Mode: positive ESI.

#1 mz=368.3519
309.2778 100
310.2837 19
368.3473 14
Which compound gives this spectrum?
C23H46NO2+; most likely C23H46NO2 as [M]+. No structure assigned. Retention time: 7.3 min.

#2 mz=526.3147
88.0397 5 C3H6NO2+
98.9846 6 H4O4P+
106.0491 3
155.0102 14 C3H8O5P+
173.0210 8 C3H10O6P+
184.0730 73 C5H15NO4P+
185.0772 4
267.2669 4
341.3049 100 C21H41O3+
342.3080 26
343.3111 3
354.3005 11 C21H40NO3+
421.2726 3
Which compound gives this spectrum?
A weak lead: LPS 18:0, C24H48NO9P, [M+H]+. Confidence 0.57. Retention time: 6.9 min.

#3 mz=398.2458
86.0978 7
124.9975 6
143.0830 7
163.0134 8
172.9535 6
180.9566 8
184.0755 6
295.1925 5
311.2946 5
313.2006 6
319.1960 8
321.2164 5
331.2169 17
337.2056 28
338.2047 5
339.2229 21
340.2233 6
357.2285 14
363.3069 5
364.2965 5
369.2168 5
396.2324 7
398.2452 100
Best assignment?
The ion is C26H33NNaO+. This ion alone may not settle the call. Retention time: 7.5 min.

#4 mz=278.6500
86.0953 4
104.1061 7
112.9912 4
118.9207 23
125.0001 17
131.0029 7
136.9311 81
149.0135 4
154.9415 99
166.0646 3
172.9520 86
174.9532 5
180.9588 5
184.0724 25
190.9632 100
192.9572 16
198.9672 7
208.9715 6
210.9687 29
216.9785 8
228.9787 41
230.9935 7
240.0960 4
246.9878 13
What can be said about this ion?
Reads as inorganic or metal-containing ion. Confidence 0.80. Retention time: 7.0 min.

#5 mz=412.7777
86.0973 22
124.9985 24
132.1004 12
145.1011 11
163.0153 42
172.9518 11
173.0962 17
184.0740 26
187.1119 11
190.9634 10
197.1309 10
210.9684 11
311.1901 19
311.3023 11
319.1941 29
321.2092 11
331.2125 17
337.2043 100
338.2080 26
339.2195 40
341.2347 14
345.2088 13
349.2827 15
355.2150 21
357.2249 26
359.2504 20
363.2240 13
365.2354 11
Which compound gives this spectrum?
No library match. Formula: undetermined. Retention time: 7.4 min.

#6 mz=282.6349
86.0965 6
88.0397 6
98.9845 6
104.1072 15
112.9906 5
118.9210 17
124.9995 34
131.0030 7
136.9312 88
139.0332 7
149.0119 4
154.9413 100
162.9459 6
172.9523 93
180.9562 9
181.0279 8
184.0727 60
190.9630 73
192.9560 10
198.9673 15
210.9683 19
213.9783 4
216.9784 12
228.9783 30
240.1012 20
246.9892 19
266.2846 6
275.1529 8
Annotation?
Reads as inorganic or metal-containing ion. Confidence 0.80. Retention time: 6.9 min.

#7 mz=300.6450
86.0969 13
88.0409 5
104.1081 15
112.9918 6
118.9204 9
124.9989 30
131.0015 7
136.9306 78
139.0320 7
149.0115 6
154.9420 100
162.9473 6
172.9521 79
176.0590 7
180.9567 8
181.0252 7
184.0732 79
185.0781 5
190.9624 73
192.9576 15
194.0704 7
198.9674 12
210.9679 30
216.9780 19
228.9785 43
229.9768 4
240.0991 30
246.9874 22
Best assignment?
Reads as inorganic or metal-containing ion. Confidence 0.80. Retention time: 6.9 min.

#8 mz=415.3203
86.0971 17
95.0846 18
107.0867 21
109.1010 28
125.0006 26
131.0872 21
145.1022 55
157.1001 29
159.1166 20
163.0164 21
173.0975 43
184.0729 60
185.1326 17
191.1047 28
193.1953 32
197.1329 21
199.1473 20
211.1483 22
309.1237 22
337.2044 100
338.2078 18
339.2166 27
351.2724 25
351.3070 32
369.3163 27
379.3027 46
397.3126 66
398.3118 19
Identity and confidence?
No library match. Formula: undetermined. Precursor loses CH2O2 to 369.3163. Retention time: 7.7 min.

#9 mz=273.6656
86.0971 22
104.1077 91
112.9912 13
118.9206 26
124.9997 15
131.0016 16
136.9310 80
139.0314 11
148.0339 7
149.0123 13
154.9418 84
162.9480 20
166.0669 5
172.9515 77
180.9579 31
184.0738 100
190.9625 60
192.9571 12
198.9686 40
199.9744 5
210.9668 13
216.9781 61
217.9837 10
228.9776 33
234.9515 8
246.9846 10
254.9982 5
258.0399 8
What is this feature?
Reads as inorganic or metal-containing ion. Confidence 0.80. Retention time: 6.8 min.

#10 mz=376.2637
86.0592 13 C4H8NO+
117.0704 25 C9H9+
119.0865 56 C9H11+
131.0873 16
145.1012 100 C11H13+
146.1039 11
157.1006 8 C12H13+
159.1180 59
160.1182 5
184.0733 5
185.1332 19 C14H17+
249.1635 4 C19H21+
311.2987 5
376.2667 13 C26H34NO+ (precursor)
Identity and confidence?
The ion is C26H34NO+. This scan alone may not settle the call. Confidence 0.96. Retention time: 7.5 min.

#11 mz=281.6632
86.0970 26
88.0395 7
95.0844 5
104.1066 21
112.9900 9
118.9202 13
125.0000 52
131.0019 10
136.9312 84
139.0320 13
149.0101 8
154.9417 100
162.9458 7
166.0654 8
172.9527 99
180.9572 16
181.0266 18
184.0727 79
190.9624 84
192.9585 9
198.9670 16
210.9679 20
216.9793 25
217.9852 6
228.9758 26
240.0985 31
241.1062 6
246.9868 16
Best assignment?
Reads as inorganic or metal-containing ion. Confidence 0.80. Retention time: 6.9 min.

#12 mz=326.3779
136.9318 1
184.2047 2
186.2222 19 C12H28N+
187.2259 2
190.9629 1
326.3783 100 C22H48N+ (precursor)
What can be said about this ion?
Tentatively Didecyl-dimethylammonium, CCCCCCCCCC[N+](C)(C)CCCCCCCCCC or a related isomer (C22H48N, [M]+). Likely class: Organonitrogen compounds. This scan alone may not settle the call. Confidence 0.61. Retention time: 7.4 min.
Possible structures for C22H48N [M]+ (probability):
- Didecyl-dimethylammonium, CCCCCCCCCC[N+](C)(C)CCCCCCCCCC (61%)
- decyl-dimethyl-(8-methylnonyl)azanium, CCCCCCCCCC[N+](C)(C)CCCCCCCC(C)C (4%)
- not listed (35%)

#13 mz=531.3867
102.0917 3
311.2949 26 C20H39O2+
312.2978 6
408.3442 2
531.3875 100 C27H56NaO8+ (precursor)
Best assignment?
C27H56NaO8+; most likely C27H56O8 as [M+Na]+. No structure assigned. Likely class: Organooxygen compounds. This ion alone may not settle the call. Confidence 0.71. Retention time: 7.5 min.

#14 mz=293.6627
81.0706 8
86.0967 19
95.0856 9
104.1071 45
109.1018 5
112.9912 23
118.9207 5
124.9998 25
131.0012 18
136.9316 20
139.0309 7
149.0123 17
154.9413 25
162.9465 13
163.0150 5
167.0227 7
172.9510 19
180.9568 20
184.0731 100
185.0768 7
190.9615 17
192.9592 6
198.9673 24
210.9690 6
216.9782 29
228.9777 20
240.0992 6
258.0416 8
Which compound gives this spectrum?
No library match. Formula: undetermined. Retention time: 6.8 min.

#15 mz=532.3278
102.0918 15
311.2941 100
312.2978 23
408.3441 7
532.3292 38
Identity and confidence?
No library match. Ranked ion formulas (unconfirmed): C25H51NNaO7S+, score 0.13. Retention time: 7.5 min.

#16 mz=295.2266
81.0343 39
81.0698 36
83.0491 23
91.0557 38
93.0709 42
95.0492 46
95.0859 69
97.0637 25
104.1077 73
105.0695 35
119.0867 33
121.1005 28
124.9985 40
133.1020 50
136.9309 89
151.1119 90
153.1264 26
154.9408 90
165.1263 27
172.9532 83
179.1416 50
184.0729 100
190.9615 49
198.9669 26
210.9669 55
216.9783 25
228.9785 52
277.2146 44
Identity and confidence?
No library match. Formula: undetermined. Retention time: 6.7 min.

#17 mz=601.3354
98.9842 4
155.0102 15 C3H8O5P+
173.0207 4
261.0364 4 C6H14O9P+
267.2691 4
341.3048 100 C21H41O3+
342.3079 24
What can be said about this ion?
Probably LPI 18:0, C27H53O12P, as [M+H]+. Confidence 0.78. Retention time: 6.8 min.

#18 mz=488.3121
119.0856 3
120.9649 4
125.0007 3
145.9969 5 C2H6NNaO3P+
154.9406 4
172.9501 3
176.9922 45 C3H7NaO5P+
184.0718 10
195.0030 7 C3H9NaO6P+
228.9790 4
365.3012 6
367.3210 5
427.2555 8
429.2749 4
445.2697 100 C21H43NaO6P+
446.2726 27
447.2869 22 C23H44O6P+
448.2891 7
463.2682 3
478.3220 6
479.2417 4
488.3127 12 C23H48NNaO6P+ (precursor)
What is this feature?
A weak lead: LPE O-18:1, C23H48NO6P, [M+Na]+. Confidence 0.66. Retention time: 7.2 min.

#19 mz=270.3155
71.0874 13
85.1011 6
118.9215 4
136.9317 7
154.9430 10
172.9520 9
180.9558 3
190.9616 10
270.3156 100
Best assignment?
The ion is C18H40N+. Retention time: 7.3 min.

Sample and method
Source: Mus musculus
Instrument: impact
Study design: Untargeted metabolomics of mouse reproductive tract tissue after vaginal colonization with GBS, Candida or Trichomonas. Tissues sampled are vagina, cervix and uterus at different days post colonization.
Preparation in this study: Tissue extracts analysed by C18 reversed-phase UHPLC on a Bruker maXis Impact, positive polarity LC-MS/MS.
Method: C18 RP-UHPLC positive maXis Impact
Treatment: GBS colonization
Material: uterus
Keywords: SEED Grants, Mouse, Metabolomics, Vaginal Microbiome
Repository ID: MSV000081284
